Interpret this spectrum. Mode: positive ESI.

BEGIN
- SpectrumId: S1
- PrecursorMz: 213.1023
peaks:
69.0450 (1) = C3H5N2+ loss of C10H8O
70.0654 (2) = C4H8N+ loss of C9H5NO
72.0809 (1)
86.0964 (1)
95.0493 (1) = C6H7O+ loss of C7H6N2
105.0335 (9) = C7H5O+ loss of C6H8N2
105.0699 (8) = C8H9+ loss of C5H4N2O
113.0707 (2) = C5H9N2O+ loss of C8H4
122.0837 (1) = C7H10N2+•
139.0860 (1)
144.0441 (1) = C9H6NO+ loss of C4H7N
144.0806 (1) = C10H10N+ loss of C3H3NO
145.0478 (1)
145.0844 (1)
150.0677 (2)
153.0655 (1)
185.0709 (9) = C11H9N2O+ loss of C2H4
195.1488 (4)
196.0551 (6)
196.1117 (1)
198.0345 (1)
213.1021 (100) = C13H13N2O+ (precursor)
END
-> Ion C13H13N2O+, likely [M+H]+ of C13H12N2O; structure open. Confidence 0.79. Elutes at 2.4 min.
Chance of each structure for C13H12N2O [M+H]+: 8% N-(4H-azepin-5-yl)benzamide, O=C(NC1=CC=NC=CC1)c1ccccc1; 5% N-(2-aminophenyl)benzamide, Nc1ccccc1NC(=O)c1ccccc1; 87% something else

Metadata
Source given for the study: environmental samples
Acquired on: Q Exactive
Preparation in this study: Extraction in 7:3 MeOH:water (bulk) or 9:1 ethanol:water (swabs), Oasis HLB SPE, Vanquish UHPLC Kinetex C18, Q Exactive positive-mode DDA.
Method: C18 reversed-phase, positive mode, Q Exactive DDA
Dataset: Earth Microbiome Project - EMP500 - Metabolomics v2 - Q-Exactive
